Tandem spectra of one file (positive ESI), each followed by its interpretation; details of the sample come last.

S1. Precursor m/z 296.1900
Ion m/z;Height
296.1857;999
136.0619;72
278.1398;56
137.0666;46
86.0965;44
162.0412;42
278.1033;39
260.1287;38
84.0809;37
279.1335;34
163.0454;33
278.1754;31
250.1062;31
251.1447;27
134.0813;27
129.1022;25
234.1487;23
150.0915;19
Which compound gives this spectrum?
Fragments with one fitting formula: 136.0619 C5H6N5+, 134.0813 C5H12NO3+, 86.0965 C5H12N+, 84.0809 C5H10N+. No formula scored well. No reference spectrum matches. RT = 3.1 min

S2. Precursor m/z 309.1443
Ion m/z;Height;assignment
135.0474;999;
309.1434;946;C15H21N2O5+ (precursor)
265.1545;849;C14H21N2O3+
113.0598;549;C6H9O2+
247.1441;436;C14H19N2O2+
291.1337;341;C15H19N2O4+
230.1176;283;C14H16NO2+
202.1228;216;C13H16NO+
161.0629;189;
160.0758;183;C10H10NO+
131.0704;160;C6H11O3+
248.1280;156;C14H18NO3+
263.1386;147;C14H19N2O3+
162.0914;144;C10H12NO+
277.1183;131;C14H17N2O4+
86.0965;128;C5H12N+
218.1179;125;C13H16NO2+
292.1159;108;
Identity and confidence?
C15H21N2O5+; most likely C15H20N2O5 as [M+H]+. No structure assigned. This scan alone may not settle the call. Estimated probability 0.70. RT = 3.1 min

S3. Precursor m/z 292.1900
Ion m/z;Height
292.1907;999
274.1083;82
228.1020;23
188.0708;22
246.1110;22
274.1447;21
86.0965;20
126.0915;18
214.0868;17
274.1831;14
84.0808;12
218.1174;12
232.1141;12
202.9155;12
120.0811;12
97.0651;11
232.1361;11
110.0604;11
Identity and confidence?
Tentative composition C17H26NO3+. RT = 3.1 min

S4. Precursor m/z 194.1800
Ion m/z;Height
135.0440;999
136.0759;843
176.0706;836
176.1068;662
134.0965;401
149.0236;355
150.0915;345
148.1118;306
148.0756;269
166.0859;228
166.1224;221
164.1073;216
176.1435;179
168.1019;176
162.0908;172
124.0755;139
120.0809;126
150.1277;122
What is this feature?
No formula scored well. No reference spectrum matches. RT = 3.1 min

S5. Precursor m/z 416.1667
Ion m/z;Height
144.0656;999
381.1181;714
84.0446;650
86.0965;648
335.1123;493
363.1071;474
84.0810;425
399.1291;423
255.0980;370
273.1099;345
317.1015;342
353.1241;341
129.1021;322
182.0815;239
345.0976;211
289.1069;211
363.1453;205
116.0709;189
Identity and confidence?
Fragments with one fitting formula: 144.0656 C6H10NO3+, 129.1021 C6H13N2O+, 116.0709 C5H10NO2+, 86.0965 C5H12N+, 84.0810 C5H10N+, 84.0446 C4H6NO+. No formula scored well. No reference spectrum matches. RT = 3.1 min

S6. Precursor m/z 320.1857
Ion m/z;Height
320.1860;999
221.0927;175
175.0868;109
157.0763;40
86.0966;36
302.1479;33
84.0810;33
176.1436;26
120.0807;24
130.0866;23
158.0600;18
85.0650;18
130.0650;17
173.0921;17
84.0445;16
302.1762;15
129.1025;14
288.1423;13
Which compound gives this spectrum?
Tentative composition C18H26NO4+. This scan alone may not settle the call. RT = 3.2 min

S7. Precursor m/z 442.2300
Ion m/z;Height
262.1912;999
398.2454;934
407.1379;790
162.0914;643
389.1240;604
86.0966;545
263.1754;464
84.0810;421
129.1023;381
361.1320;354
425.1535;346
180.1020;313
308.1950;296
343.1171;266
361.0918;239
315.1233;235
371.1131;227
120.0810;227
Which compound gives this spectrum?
Fragments with one fitting formula: 129.1023 C6H13N2O+, 120.0810 C8H10N+, 86.0966 C5H12N+, 84.0810 C5H10N+. No formula scored well. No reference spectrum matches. RT = 3.2 min

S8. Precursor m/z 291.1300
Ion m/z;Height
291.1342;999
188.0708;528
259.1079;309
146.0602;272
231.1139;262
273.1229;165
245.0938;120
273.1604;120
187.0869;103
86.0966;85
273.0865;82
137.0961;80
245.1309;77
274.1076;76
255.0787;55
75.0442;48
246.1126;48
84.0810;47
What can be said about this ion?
Fragments with one fitting formula: 137.0961 C9H13O+, 86.0966 C5H12N+, 84.0810 C5H10N+, 75.0442 C3H7O2+. No formula scored well. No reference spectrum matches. RT = 3.2 min

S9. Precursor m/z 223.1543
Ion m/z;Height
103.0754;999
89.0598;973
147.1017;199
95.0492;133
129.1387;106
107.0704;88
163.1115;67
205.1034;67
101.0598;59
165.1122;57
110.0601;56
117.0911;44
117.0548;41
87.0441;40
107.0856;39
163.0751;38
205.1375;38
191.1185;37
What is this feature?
Ranked ion formulas (unconfirmed): C10H23O5+, score 0.52. Top candidate: [M+H]+ of C10H22O5. If C10H23O5+: main product ions: 165.1122 C7H17O4+, 147.1017 C7H15O3+, 117.0911 C6H13O2+, 117.0548 C5H9O3+, 107.0704 C4H11O3+, 103.0754 C5H11O2+, 101.0598 C5H9O2+, 95.0492 C6H7O+, 89.0598 C4H9O2+. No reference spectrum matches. RT = 3.2 min

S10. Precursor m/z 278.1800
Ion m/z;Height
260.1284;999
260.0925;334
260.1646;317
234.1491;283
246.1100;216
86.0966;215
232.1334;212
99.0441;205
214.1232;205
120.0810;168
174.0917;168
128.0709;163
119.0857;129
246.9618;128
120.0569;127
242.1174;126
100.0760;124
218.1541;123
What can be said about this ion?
Fragments with one fitting formula: 100.0760 C5H10NO+, 86.0966 C5H12N+. No formula scored well. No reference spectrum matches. RT = 3.2 min

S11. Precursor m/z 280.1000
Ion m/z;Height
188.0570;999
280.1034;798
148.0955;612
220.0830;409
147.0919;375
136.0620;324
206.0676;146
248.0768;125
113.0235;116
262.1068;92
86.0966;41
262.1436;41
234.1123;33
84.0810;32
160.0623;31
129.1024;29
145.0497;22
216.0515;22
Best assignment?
Fragments with one fitting formula: 136.0620 C5H6N5+, 113.0235 C5H5O3+. No formula scored well. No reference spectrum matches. RT = 3.2 min

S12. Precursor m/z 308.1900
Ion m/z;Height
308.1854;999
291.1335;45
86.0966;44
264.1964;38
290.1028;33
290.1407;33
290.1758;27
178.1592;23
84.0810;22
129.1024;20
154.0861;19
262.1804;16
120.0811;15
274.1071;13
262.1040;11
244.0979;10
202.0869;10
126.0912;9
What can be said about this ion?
Fragments with one fitting formula: 120.0811 C8H10N+, 86.0966 C5H12N+, 84.0810 C5H10N+. No formula scored well. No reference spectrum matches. RT = 3.2 min

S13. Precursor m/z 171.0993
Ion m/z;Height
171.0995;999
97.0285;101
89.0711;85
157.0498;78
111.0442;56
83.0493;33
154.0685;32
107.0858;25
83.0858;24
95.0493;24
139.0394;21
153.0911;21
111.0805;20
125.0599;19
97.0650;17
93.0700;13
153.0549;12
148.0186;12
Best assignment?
Composition C7H16NaO3+; not identified further. This ion alone may not settle the call. RT = 3.3 min

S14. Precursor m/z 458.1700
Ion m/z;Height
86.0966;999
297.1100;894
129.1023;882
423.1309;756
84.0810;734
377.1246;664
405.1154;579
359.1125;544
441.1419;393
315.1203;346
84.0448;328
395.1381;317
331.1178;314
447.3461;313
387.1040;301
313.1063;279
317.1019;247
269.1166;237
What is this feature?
Fragments with one fitting formula: 129.1023 C6H13N2O+, 86.0966 C5H12N+, 84.0810 C5H10N+, 84.0448 C4H6NO+. No formula scored well. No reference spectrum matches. RT = 3.3 min

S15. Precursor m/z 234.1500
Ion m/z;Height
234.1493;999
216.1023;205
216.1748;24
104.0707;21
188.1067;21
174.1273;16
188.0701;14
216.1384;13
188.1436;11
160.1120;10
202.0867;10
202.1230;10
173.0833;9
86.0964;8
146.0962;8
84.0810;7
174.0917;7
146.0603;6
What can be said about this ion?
Composition C14H20NO2+; not identified further. RT = 3.3 min

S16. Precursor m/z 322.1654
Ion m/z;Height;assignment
322.1655;999;C17H24NO5+ (precursor)
304.1560;43;
276.1599;39;C16H22NO3+
230.1540;37;C15H20NO+
86.0966;36;C5H12N+
304.1200;35;
276.1241;31;C15H18NO4+
258.1498;19;C16H20NO2+
84.0810;19;C5H10N+
120.0809;17;C8H10N+
129.1023;14;
110.0600;12;C6H8NO+
244.0958;12;
305.1505;11;
304.1917;11;
142.0867;10;C7H12NO2+
290.1054;9;
124.0760;9;C7H10NO+
What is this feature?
Composition C17H24NO5+; not identified further. Estimated probability 0.99. RT = 3.3 min

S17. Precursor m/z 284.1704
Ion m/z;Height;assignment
117.0547;999;C5H9O3+
267.1440;182;C11H23O7+
89.0599;179;C4H9O2+
133.0860;162;C6H13O3+
161.0811;58;
207.1229;23;
87.0442;21;
103.0390;21;
Best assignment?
Tentatively COC(=O)COCCOCCOCCOCCO (C11H22O7, [M+NH4]+). Estimated probability 0.69. RT = 3.3 min.
Possible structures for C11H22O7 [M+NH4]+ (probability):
  COC(=O)COCCOCCOCCOCCO (0.69)
  something else (0.31)

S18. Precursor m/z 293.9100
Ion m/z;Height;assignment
276.8860;999;C8H7Br2O+
197.9677;415;C8H7BrO+•
276.1213;73;
293.9124;51;C8H10Br2NO+ (precursor)
258.1129;42;
86.0966;34;
230.1178;34;
248.1281;21;
Which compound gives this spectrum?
Tentative composition C8H10Br2NO+. Estimated probability 0.78. RT = 3.3 min

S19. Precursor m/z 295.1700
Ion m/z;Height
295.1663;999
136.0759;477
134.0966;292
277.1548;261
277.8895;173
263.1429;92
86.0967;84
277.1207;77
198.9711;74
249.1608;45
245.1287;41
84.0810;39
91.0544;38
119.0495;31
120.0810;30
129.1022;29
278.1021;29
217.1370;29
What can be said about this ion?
Neutral losses: CH4O to 263.1429. Fragments with one fitting formula: 134.0966 C9H12N+, 129.1022 C6H13N2O+, 120.0810 C8H10N+, 91.0544 C7H7+, 86.0967 C5H12N+, 84.0810 C5H10N+. No formula scored well. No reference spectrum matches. RT = 3.3 min

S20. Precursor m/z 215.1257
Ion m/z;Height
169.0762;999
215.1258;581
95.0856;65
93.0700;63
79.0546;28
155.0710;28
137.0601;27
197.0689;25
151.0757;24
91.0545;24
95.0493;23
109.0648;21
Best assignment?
Composition C9H20NaO4+; not identified further. This ion alone may not settle the call. RT = 3.3 min

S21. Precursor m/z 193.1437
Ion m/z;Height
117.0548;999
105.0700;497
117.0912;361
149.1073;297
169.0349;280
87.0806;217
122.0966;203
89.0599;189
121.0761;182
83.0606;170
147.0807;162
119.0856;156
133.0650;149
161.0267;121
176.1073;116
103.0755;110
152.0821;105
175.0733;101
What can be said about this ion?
Composition C9H21O4+; not identified further. This scan alone may not settle the call. RT = 3.3 min

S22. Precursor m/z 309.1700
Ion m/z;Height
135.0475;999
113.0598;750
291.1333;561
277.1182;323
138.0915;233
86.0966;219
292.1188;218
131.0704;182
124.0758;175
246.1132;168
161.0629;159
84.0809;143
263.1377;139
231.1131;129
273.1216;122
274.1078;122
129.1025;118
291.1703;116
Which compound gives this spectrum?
Fragments with one fitting formula: 138.0915 C8H12NO+, 131.0704 C6H11O3+, 129.1025 C6H13N2O+, 124.0758 C7H10NO+, 113.0598 C6H9O2+, 86.0966 C5H12N+, 84.0809 C5H10N+. No formula scored well. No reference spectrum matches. RT = 3.3 min

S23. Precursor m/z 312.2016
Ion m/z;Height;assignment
117.0548;999;C5H9O3+
267.1443;626;C11H23O7+
133.0861;247;C6H13O3+
89.0599;214;C4H9O2+
294.1351;174;
294.0974;141;
90.0551;129;
276.1240;128;
99.0443;119;C5H7O2+
119.9938;108;
86.0966;104;
161.0813;96;C7H13O4+
84.0810;89;
295.1272;82;
88.0218;76;
120.0810;74;
276.0875;68;
294.2065;68;
Which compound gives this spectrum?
C13H30NO7+; most likely C13H26O7 as [M+NH4]+. No structure assigned. Estimated probability 0.75. RT = 3.3 min

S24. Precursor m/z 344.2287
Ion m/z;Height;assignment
89.0599;999;C4H9O2+
133.0861;770;C6H13O3+
86.0967;552;
327.2016;339;C14H31O8+
309.0972;301;
84.0810;223;
129.1025;204;
327.1078;199;
177.1128;188;C8H17O4+
329.0873;180;
309.1334;170;
281.1021;159;
291.1231;154;
263.0910;142;
327.1431;122;
84.0446;117;
291.0864;112;
311.0750;98;
Annotation?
Composition C14H34NO8+; not identified further. This scan alone may not settle the call. Estimated probability 0.97. RT = 3.3 min

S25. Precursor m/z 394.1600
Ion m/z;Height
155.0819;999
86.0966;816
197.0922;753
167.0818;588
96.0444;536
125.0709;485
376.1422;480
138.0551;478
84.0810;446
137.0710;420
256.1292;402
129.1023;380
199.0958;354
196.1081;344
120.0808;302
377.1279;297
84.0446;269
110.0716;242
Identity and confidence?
Fragments with one fitting formula: 167.0818 C8H11N2O2+, 155.0819 C7H11N2O2+, 138.0551 C7H8NO2+, 137.0710 C7H9N2O+, 129.1023 C6H13N2O+, 125.0709 C6H9N2O+, 120.0808 C8H10N+, 110.0716 C5H8N3+, 96.0444 C5H6NO+, 86.0966 C5H12N+, 84.0810 C5H10N+, 84.0446 C4H6NO+. No formula scored well. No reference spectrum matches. RT = 3.3 min

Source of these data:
Source given for the study: environmental samples
Acquired on: Q Exactive
Material: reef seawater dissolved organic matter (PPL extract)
Setting: coral reef, Moorea
Extract: solid-phase extraction (PPL)
Project: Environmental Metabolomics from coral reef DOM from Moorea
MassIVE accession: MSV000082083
